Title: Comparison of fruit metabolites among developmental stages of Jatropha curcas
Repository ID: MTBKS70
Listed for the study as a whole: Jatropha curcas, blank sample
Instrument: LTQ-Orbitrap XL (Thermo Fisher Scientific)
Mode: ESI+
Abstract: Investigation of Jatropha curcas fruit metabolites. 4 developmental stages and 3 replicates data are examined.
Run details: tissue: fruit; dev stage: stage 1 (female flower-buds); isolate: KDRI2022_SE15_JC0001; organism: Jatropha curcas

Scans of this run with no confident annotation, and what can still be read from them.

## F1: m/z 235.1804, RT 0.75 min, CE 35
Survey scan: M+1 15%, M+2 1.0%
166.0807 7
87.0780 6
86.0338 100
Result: Best ion formula, uncertain: C14H23N2O+. Some main peaks are unassigned, so the spectrum may be mixed.

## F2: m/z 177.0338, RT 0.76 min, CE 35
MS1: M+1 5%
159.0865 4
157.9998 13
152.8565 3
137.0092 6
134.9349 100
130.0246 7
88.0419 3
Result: Likely inorganic or metal-containing ion.

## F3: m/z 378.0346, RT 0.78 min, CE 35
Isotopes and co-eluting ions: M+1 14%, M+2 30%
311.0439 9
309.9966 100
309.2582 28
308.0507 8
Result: Likely inorganic or metal-containing ion. This scan alone may not settle the call.

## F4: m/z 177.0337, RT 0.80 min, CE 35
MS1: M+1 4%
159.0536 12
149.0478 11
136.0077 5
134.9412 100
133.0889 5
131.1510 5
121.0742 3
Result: Likely inorganic or metal-containing ion. This scan alone may not settle the call.

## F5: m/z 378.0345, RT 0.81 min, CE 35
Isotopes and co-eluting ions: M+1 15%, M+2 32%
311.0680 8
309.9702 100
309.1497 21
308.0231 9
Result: Likely inorganic or metal-containing ion. This scan alone may not settle the call.

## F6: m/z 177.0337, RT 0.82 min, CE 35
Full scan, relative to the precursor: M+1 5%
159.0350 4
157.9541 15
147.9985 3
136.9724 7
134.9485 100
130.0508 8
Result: Likely inorganic or metal-containing ion.

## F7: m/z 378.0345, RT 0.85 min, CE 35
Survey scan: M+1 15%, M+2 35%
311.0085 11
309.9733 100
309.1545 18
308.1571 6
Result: Likely inorganic or metal-containing ion. This scan alone may not settle the call.

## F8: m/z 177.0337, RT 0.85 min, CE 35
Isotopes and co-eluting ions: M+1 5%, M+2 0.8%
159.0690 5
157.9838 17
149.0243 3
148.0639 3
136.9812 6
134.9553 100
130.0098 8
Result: Likely inorganic or metal-containing ion. This scan alone may not settle the call.

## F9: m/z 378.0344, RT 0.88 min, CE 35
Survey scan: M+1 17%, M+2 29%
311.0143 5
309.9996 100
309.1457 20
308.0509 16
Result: Likely inorganic or metal-containing ion. This scan alone may not settle the call.

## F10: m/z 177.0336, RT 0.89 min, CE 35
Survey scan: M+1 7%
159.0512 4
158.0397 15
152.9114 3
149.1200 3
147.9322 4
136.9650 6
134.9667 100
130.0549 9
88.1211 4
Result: Likely inorganic or metal-containing ion. This scan alone may not settle the call.

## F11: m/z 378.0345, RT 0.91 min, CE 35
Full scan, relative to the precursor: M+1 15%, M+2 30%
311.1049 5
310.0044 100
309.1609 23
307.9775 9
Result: Likely inorganic or metal-containing ion. This scan alone may not settle the call.

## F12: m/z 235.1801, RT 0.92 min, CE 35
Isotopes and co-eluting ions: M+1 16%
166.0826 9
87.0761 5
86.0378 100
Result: Best ion formula, uncertain: C14H23N2O+. Some main peaks are unassigned, so the spectrum may be mixed.

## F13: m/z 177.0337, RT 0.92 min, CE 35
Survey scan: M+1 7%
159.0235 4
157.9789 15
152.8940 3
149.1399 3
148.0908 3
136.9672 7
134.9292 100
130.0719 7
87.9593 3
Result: Likely inorganic or metal-containing ion. This scan alone may not settle the call.

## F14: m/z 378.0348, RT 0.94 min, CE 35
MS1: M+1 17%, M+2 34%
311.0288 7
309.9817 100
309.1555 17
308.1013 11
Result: Likely inorganic or metal-containing ion. This scan alone may not settle the call.

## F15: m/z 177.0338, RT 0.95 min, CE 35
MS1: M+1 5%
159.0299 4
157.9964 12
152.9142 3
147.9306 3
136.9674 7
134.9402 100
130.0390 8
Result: Likely inorganic or metal-containing ion. This scan alone may not settle the call.

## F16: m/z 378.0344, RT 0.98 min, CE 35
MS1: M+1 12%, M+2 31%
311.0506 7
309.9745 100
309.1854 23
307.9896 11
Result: Likely inorganic or metal-containing ion. This scan alone may not settle the call.

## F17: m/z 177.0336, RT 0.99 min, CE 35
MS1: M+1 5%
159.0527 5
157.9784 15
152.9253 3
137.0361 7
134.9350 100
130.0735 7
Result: Likely inorganic or metal-containing ion. This scan alone may not settle the call.

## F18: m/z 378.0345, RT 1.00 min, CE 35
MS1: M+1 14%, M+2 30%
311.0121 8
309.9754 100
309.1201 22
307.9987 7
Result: Likely inorganic or metal-containing ion. This scan alone may not settle the call.

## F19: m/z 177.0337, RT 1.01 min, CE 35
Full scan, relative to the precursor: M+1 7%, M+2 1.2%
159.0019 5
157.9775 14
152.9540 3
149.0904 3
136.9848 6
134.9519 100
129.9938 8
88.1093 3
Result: Likely inorganic or metal-containing ion. This scan alone may not settle the call.

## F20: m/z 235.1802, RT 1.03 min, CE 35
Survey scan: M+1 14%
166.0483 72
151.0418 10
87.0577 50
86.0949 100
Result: Best ion formula, uncertain: C14H23N2O+. Some main peaks are unassigned, so the spectrum may be mixed.

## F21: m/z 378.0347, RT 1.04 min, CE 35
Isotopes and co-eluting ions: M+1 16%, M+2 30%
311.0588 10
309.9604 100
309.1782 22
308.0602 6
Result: Likely inorganic or metal-containing ion. This scan alone may not settle the call.

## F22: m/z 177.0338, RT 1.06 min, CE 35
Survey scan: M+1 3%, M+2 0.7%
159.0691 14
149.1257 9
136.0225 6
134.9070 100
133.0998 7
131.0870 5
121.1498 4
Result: Likely inorganic or metal-containing ion. This scan alone may not settle the call.

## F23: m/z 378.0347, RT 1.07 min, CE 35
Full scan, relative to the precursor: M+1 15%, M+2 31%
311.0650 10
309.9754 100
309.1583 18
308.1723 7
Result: Likely inorganic or metal-containing ion. This scan alone may not settle the call.

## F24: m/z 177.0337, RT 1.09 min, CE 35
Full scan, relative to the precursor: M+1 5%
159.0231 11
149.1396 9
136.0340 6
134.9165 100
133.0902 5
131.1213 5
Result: Likely inorganic or metal-containing ion. This scan alone may not settle the call.

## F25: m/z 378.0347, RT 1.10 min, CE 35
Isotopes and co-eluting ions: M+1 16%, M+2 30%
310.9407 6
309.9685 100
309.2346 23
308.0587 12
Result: Likely inorganic or metal-containing ion. This scan alone may not settle the call.

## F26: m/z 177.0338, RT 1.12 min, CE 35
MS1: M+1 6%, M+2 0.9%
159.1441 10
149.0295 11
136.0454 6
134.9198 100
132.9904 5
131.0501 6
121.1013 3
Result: Likely inorganic or metal-containing ion. This scan alone may not settle the call.

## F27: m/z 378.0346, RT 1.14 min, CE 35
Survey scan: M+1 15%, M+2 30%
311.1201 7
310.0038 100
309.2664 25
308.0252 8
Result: Likely inorganic or metal-containing ion. This scan alone may not settle the call.

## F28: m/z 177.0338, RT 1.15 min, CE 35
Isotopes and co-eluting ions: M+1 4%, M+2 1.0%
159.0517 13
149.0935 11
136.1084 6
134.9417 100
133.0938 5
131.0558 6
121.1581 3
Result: Likely inorganic or metal-containing ion. This scan alone may not settle the call.

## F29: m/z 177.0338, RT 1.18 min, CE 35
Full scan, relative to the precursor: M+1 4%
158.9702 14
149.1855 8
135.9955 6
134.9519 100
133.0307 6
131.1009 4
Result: Likely inorganic or metal-containing ion. This scan alone may not settle the call.

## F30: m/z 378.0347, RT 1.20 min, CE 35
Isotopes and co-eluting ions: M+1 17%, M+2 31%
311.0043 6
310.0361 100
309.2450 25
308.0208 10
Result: Likely inorganic or metal-containing ion. This scan alone may not settle the call.

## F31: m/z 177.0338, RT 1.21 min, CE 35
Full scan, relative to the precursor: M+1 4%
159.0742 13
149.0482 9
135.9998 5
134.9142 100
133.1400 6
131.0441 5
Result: Likely inorganic or metal-containing ion. This scan alone may not settle the call.

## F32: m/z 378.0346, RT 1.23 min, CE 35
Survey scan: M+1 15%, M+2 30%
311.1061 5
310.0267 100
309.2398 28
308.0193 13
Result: Likely inorganic or metal-containing ion. This scan alone may not settle the call.

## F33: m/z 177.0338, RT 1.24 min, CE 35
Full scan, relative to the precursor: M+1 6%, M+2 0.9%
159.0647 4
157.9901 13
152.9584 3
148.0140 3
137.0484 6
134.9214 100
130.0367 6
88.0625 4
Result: Likely inorganic or metal-containing ion. This scan alone may not settle the call.

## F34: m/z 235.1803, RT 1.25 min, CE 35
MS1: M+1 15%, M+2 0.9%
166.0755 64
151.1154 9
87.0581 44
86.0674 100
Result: Best ion formula, uncertain: C14H23N2O+. Some main peaks are unassigned, so the spectrum may be mixed.
